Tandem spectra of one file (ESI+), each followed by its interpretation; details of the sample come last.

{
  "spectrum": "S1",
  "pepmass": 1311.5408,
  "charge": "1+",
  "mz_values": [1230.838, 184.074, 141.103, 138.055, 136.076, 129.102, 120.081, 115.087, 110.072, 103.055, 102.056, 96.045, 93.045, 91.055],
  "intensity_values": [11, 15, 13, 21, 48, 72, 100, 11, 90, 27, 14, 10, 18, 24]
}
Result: By mass alone: 120.081 C8H10N+, 115.087 C5H11N2O+, 110.072 C5H8N3+, 103.055 C8H7+, 102.056 C4H8NO2+, 96.045 C5H6NO+, 93.045 C5H5N2+, 91.055 C7H7+. Often a marker: 120.081 (phenylalanine immonium), 110.072 (histidine immonium), 91.055 (benzyl or tropylium); isomers are possible. Elutes at 2.8 min.

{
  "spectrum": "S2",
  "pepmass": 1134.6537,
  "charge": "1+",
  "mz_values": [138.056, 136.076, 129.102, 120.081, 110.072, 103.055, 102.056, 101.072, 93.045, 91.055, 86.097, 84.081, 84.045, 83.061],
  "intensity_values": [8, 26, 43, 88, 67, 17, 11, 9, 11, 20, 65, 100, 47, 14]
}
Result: By mass alone: 138.056 C7H8NO2+, 120.081 C8H10N+, 110.072 C5H8N3+, 103.055 C8H7+, 102.056 C4H8NO2+, 101.072 C4H9N2O+, 93.045 C5H5N2+, 91.055 C7H7+, 86.097 C5H12N+, 84.081 C5H10N+, 84.045 C4H6NO+, 83.061 C4H7N2+. Often a marker: 120.081 (phenylalanine immonium), 110.072 (histidine immonium), 91.055 (benzyl or tropylium); isomers are possible. Elutes at 5.9 min.

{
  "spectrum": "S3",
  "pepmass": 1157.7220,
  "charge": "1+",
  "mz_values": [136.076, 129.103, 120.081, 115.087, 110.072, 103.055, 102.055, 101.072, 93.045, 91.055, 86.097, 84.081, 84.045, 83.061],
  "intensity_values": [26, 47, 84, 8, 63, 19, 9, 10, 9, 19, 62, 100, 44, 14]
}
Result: By mass alone: 120.081 C8H10N+, 115.087 C5H11N2O+, 110.072 C5H8N3+, 103.055 C8H7+, 102.055 C4H8NO2+, 101.072 C4H9N2O+, 93.045 C5H5N2+, 91.055 C7H7+, 86.097 C5H12N+, 84.081 C5H10N+, 84.045 C4H6NO+, 83.061 C4H7N2+. Often a marker: 120.081 (phenylalanine immonium), 110.072 (histidine immonium), 91.055 (benzyl or tropylium); isomers are possible. Elutes at 5.9 min.

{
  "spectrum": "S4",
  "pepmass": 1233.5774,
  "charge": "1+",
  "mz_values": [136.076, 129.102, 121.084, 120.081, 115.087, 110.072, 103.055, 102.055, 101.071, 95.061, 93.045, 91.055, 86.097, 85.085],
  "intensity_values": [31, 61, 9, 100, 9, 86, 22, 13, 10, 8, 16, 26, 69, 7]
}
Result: By mass alone: 120.081 C8H10N+, 115.087 C5H11N2O+, 110.072 C5H8N3+, 103.055 C8H7+, 102.055 C4H8NO2+, 101.071 C4H9N2O+, 95.061 C5H7N2+, 93.045 C5H5N2+, 91.055 C7H7+, 86.097 C5H12N+. Often a marker: 120.081 (phenylalanine immonium), 110.072 (histidine immonium), 91.055 (benzyl or tropylium); isomers are possible. Elutes at 6.0 min.

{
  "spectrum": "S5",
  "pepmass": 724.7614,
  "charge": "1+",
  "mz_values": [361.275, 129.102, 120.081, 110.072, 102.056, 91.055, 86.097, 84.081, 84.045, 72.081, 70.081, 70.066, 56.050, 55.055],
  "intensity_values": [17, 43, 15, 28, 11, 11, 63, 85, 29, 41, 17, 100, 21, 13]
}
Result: By mass alone: 120.081 C8H10N+, 110.072 C5H8N3+, 102.056 C4H8NO2+, 91.055 C7H7+, 86.097 C5H12N+, 84.081 C5H10N+, 84.045 C4H6NO+, 72.081 C4H10N+, 70.066 C4H8N+, 56.050 C3H6N+, 55.055 C4H7+. Often a marker: 110.072 (histidine immonium), 84.081 (lysine or pipecolate immonium), 84.045 (glutamate or glutamine fragment); isomers are possible. Elutes at 6.0 min.

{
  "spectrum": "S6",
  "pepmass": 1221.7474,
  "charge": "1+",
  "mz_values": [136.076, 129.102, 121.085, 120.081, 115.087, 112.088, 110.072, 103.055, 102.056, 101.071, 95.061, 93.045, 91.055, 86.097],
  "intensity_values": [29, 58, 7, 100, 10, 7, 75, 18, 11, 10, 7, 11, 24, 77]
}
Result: By mass alone: 120.081 C8H10N+, 115.087 C5H11N2O+, 110.072 C5H8N3+, 103.055 C8H7+, 102.056 C4H8NO2+, 101.071 C4H9N2O+, 95.061 C5H7N2+, 93.045 C5H5N2+, 91.055 C7H7+, 86.097 C5H12N+. Often a marker: 120.081 (phenylalanine immonium), 110.072 (histidine immonium), 91.055 (benzyl or tropylium); isomers are possible. Elutes at 6.1 min.

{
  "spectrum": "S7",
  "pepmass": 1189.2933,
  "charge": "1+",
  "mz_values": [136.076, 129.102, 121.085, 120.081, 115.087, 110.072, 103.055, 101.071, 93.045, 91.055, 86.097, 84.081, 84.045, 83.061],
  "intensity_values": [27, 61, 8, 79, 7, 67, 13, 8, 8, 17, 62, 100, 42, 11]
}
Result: By mass alone: 136.076 C8H10NO+, 120.081 C8H10N+, 115.087 C5H11N2O+, 110.072 C5H8N3+, 103.055 C8H7+, 101.071 C4H9N2O+, 93.045 C5H5N2+, 91.055 C7H7+, 86.097 C5H12N+, 84.081 C5H10N+, 84.045 C4H6NO+, 83.061 C4H7N2+. Often a marker: 136.076 (tyrosine immonium), 120.081 (phenylalanine immonium), 110.072 (histidine immonium); isomers are possible. Elutes at 6.1 min.

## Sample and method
Sample origin: Mus musculus
Acquired on: Q Exactive Plus
Run details: material: lung tissue; latitude and longitude as deposited: 35.19 N, 97.44 W; extract: methanol-water then dichloromethane-methanol; health: influenza; treatment: influenza A virus infection; method: C8 reverse phase, positive polarity, ddMS2, Q Exactive Plus
Study: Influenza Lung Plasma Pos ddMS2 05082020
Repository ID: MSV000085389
